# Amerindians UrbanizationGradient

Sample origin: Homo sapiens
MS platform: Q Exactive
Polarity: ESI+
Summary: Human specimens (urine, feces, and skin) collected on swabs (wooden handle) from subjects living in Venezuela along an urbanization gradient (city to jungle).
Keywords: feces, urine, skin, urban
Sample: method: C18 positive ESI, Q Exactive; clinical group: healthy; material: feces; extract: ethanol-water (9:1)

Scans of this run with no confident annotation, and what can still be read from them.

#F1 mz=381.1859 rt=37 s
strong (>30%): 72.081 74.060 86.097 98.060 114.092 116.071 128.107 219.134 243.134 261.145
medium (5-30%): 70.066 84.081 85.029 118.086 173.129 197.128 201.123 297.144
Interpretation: Likely formula C15H28N2O9 ([M+H]+, ion C15H29N2O9+). Confidence 0.84.
Assigned peaks: 297.144: C14H21N2O5+ loss of CH8O4 | 261.145: C11H21N2O5+ | 243.134: C11H19N2O4+ | 219.134: C9H19N2O4+ | 201.123: C9H17N2O3+ | 197.128: C10H17N2O2+ | 173.129: C8H17N2O2+ | 128.107: C7H14NO+ | 118.086: C5H12NO2+ | 116.071: C5H10NO2+ | 114.092: C6H12NO+ | 98.060: C5H8NO+ | 86.097: C5H12N+ | 85.029: C4H5O2+ | 84.081: C5H10N+ | 74.060: C3H8NO+ | 72.081: C4H10N+ | 70.066: C4H8N+

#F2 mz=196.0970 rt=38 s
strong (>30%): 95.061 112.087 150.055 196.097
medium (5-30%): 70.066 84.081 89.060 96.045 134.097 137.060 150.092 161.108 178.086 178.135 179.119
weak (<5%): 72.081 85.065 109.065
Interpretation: Likely formula C10H13NO3 ([M+H]+, ion C10H14NO3+).

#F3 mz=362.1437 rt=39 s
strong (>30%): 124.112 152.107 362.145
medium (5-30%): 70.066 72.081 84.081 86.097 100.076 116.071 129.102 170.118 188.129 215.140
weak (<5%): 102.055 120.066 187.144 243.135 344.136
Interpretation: Small ions: 124.112 C8H14N+, 120.066 C4H10NO3+, 116.071 C5H10NO2+, 86.097 C5H12N+, 84.081 C5H10N+, 72.081 C4H10N+, 70.066 C4H8N+. No confident formula. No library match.

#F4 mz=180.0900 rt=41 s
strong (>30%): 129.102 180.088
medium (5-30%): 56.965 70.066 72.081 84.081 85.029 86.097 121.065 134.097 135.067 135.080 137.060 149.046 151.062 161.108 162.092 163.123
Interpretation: Small ions: 134.097 C9H12N+, 86.097 C5H12N+, 84.081 C5H10N+, 72.081 C4H10N+, 70.066 C4H8N+. No confident formula. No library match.

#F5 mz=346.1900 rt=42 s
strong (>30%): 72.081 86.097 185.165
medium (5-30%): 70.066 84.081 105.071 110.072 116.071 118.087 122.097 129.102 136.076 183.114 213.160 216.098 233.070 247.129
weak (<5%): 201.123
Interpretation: Small ions: 122.097 C8H12N+, 118.087 C5H12NO2+, 116.071 C5H10NO2+, 105.071 C8H9+, 86.097 C5H12N+, 84.081 C5H10N+, 72.081 C4H10N+, 70.066 C4H8N+. No confident formula. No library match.

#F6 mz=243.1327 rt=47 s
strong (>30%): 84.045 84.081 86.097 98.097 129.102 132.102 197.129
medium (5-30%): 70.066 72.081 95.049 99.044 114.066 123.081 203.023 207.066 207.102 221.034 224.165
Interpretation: Ion formula probably C11H19N2O4+. Likely class: Carboxylic acids and derivatives. Confidence 0.55.
Assigned peaks: 197.129: C10H17N2O2+ loss of CH2O2 | 132.102: C6H14NO2+ | 129.102: C6H13N2O+ | 123.081: C8H11O+ | 99.044: C5H7O2+ | 98.097: C6H12N+ | 95.049: C6H7O+ | 86.097: C5H12N+ | 84.081: C5H10N+ | 84.045: C4H6NO+ | 72.081: C4H10N+ | 70.066: C4H8N+

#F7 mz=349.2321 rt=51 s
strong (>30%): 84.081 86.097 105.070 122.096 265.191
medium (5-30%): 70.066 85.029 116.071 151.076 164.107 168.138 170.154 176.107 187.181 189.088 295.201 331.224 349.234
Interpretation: Likely formula C16H32N2O6 ([M+H]+, ion C16H33N2O6+). Confidence 0.80.
Assigned peaks: 349.234: C16H33N2O6+ precursor | 331.224: C16H31N2O5+ loss of H2O | 295.201: C16H27N2O3+ loss of 3 H2O | 265.191: C15H25N2O2+ loss of CH8O4 | 189.088: C7H13N2O4+ | 187.181: C10H23N2O+ | 176.107: C11H14NO+ | 170.154: C10H20NO+ | 168.138: C10H18NO+ | 164.107: C10H14NO+ | 151.076: C9H11O2+ | 122.096: C8H12N+ | 116.071: C5H10NO2+ | 105.070: C8H9+ | 86.097: C5H12N+ | 85.029: C4H5O2+ | 84.081: C5H10N+ | 70.066: C4H8N+

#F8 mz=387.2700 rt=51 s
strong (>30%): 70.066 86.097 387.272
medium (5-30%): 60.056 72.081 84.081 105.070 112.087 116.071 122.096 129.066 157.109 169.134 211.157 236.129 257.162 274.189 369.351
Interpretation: Likely formula C17H34N6O4 ([M+H]+, ion C17H35N6O4+). Likely class: Polypeptides. A better scan would help confirm this. Confidence 0.89.
Candidates for C17H34N6O4 [M+H]+, with the chance of each: Arg-Val-Ile, CCC(C)C(NC(=O)C(NC(=O)C(N)CCCN=C(N)N)C(C)C)C(=O)O, p=0.13 | Arg-Val-Leu, CC(C)CC(NC(=O)C(NC(=O)C(N)CCCN=C(N)N)C(C)C)C(=O)O, p=0.08 | other, p=0.79
Assigned peaks: 387.272: C17H35N6O4+ precursor | 274.189: C11H24N5O3+ | 257.162: C11H21N4O3+ | 169.134: C9H17N2O+ | 157.109: C6H13N4O+ | 129.066: C5H9N2O2+ | 122.096: C8H12N+ | 116.071: C5H10NO2+ | 112.087: C5H10N3+ | 105.070: C8H9+ | 86.097: C5H12N+ | 84.081: C5H10N+ | 72.081: C4H10N+ | 70.066: C4H8N+

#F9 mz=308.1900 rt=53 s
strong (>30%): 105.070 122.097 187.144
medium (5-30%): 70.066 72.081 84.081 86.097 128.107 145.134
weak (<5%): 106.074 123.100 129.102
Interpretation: Small ions: 122.097 C8H12N+, 105.070 C8H9+, 86.097 C5H12N+, 84.081 C5H10N+, 72.081 C4H10N+, 70.066 C4H8N+. No confident formula. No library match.

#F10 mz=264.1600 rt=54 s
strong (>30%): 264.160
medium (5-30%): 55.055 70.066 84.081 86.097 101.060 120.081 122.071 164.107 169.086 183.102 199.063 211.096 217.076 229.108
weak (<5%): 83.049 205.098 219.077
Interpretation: Likely formula C15H21NO3 ([M+H]+, ion C15H22NO3+). Confidence 0.82.
Assigned peaks: 264.160: C15H22NO3+ precursor | 183.102: C10H15O3+ loss of C5H7N | 169.086: C9H13O3+ loss of C6H9N | 164.107: C10H14NO+ | 120.081: C8H10N+ | 101.060: C5H9O2+ | 86.097: C5H12N+ | 84.081: C5H10N+ | 83.049: C5H7O+ | 70.066: C4H8N+ | 55.055: C4H7+

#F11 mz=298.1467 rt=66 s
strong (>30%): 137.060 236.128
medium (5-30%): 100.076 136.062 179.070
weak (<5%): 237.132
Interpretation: Formula candidates: C15H24NO3S+ (score 0.74, explains 84%). Top candidate: [M+H]+ of C15H23NO3S. Assuming C15H24NO3S+: fragment formulas: 236.128 C13H18NO3+, 179.070 C10H11O3+, 137.060 C8H9O2+, 100.076 C5H10NO+. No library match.

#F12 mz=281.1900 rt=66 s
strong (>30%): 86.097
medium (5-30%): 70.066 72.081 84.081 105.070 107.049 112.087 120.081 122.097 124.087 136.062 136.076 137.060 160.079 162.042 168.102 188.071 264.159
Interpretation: Small ions: 105.070 C8H9+, 86.097 C5H12N+, 72.081 C4H10N+, 70.066 C4H8N+. No confident formula. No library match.

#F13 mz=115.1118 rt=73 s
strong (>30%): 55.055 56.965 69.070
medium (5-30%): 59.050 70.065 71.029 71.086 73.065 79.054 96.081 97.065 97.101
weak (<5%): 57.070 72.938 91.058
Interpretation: Precursor loses C2H6O to 69.070. Small ions: 97.101 C7H13+, 71.086 C5H11+, 70.065 C4H8N+, 69.070 C5H9+, 59.050 C3H7O+, 55.055 C4H7+. No confident formula. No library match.

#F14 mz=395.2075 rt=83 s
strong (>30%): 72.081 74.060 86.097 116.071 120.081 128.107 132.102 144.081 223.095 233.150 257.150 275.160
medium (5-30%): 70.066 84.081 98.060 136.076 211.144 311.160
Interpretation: Small ions: 144.081 C10H10N+, 120.081 C8H10N+, 116.071 C5H10NO2+, 86.097 C5H12N+, 84.081 C5H10N+, 74.060 C3H8NO+, 72.081 C4H10N+, 70.066 C4H8N+. No confident formula. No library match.

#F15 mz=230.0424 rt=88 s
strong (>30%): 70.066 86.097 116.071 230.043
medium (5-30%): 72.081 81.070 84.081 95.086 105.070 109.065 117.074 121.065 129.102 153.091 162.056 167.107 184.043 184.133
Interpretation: Small ions: 116.071 C5H10NO2+, 105.070 C8H9+, 72.081 C4H10N+, 70.066 C4H8N+. Formula candidates: C5H13NO7P+ (score 0.23, explains 63%). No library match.

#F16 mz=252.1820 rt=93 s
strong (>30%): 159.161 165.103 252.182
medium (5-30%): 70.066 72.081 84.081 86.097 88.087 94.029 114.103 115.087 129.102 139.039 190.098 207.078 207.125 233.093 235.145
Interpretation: Precursor loses C2H7N to 207.125. Small ions: 159.161 C7H19N4+, 115.087 C5H11N2O+, 88.087 C3H10N3+, 86.097 C5H12N+, 72.081 C4H10N+. Formula candidates: C12H22N5O+ (score 0.17, explains 76%). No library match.

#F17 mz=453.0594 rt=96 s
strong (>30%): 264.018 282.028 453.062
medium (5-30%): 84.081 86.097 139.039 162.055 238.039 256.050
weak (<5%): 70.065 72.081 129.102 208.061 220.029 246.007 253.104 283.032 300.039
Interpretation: Small ions: 86.097 C5H12N+, 84.081 C5H10N+. Formula candidates: C18H17N2O10S+ (score 0.27, explains 97%). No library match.

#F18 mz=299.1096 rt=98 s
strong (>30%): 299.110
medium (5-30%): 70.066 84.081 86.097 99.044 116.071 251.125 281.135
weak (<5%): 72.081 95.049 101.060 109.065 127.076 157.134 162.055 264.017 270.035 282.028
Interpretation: Small ions: 116.071 C5H10NO2+, 86.097 C5H12N+, 84.081 C5H10N+, 72.081 C4H10N+, 70.066 C4H8N+. No confident formula. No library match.

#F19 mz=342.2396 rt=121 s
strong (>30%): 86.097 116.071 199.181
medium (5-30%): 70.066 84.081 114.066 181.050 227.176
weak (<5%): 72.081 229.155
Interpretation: [M+H]+ of C17H31N3O4; a weak lead is Ile-Ile-Pro, CCC(C)C(N)C(=O)NC(C(=O)N1CCCC1C(=O)O)C(C)CC or something close to it. Confidence 0.52.
Candidates for C17H31N3O4 [M+H]+, with the chance of each: Ile-Ile-Pro, CCC(C)C(N)C(=O)NC(C(=O)N1CCCC1C(=O)O)C(C)CC, p=0.25 | Ile-Leu-Pro, CCC(C)C(N)C(=O)NC(CC(C)C)C(=O)N1CCCC1C(=O)O, p=0.08 | Leu-Ile-Pro, CCC(C)C(NC(=O)C(N)CC(C)C)C(=O)N1CCCC1C(=O)O, p=0.05 | Leu-Leu-Pro, CC(C)CC(N)C(=O)NC(CC(C)C)C(=O)N1CCCC1C(=O)O, p=0.05 | other, p=0.57
Assigned peaks: 229.155: C11H21N2O3+ | 227.176: C12H23N2O2+ | 199.181: C11H23N2O+ | 181.050: C9H9O4+ | 116.071: C5H10NO2+ | 114.066: C4H8N3O+ | 86.097: C5H12N+ | 84.081: C5H10N+ | 72.081: C4H10N+ | 70.066: C4H8N+

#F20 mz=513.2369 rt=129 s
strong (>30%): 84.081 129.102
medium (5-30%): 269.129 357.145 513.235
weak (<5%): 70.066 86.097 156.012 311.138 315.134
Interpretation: Ion formula probably C26H33N4O7+. Confidence 0.51.
Assigned peaks: 513.235: C26H33N4O7+ precursor | 357.145: C19H21N2O5+ | 315.134: C17H19N2O4+ | 269.129: C16H17N2O2+ | 129.102: C6H13N2O+ | 86.097: C5H12N+ | 84.081: C5H10N+ | 70.066: C4H8N+

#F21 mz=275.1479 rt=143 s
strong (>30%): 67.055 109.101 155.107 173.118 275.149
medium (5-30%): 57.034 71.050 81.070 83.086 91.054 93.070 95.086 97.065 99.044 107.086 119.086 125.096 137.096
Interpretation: Ion formula probably C13H23O6+. Confidence 0.88.
Assigned peaks: 275.149: C13H23O6+ precursor | 173.118: C9H17O3+ | 155.107: C9H15O2+ | 137.096: C9H13O+ | 125.096: C8H13O+ | 119.086: C9H11+ | 109.101: C8H13+ | 107.086: C8H11+ | 99.044: C5H7O2+ | 97.065: C6H9O+ | 95.086: C7H11+ | 93.070: C7H9+ | 91.054: C7H7+ | 83.086: C6H11+ | 81.070: C6H9+ | 71.050: C4H7O+ | 67.055: C5H7+ | 57.034: C3H5O+

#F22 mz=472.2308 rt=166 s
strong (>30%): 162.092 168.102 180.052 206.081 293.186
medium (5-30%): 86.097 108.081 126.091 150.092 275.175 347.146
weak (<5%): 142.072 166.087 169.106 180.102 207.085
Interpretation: Small ions: 108.081 C7H10N+, 86.097 C5H12N+. No confident formula. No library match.

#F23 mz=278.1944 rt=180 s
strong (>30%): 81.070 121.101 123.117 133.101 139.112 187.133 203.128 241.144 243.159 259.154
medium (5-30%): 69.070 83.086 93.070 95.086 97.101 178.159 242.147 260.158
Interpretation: Small ions: 133.101 C10H13+, 123.117 C9H15+, 97.101 C7H13+, 95.086 C7H11+, 93.070 C7H9+, 83.086 C6H11+, 81.070 C6H9+, 69.070 C5H9+. Formula candidates: C13H28NO5+ (score 0.16, explains 82%). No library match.

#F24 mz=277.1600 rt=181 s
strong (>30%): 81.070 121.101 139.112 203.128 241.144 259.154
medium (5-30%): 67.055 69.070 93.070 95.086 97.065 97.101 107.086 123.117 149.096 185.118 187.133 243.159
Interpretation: Small ions: 123.117 C9H15+, 107.086 C8H11+, 97.101 C7H13+, 95.086 C7H11+, 93.070 C7H9+, 81.070 C6H9+, 69.070 C5H9+, 67.055 C5H7+. No confident formula. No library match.

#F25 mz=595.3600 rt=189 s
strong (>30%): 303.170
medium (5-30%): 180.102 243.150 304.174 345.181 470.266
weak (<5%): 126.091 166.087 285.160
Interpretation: Formula candidates: C31H51N2O9+ (score 0.09, explains 92%). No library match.
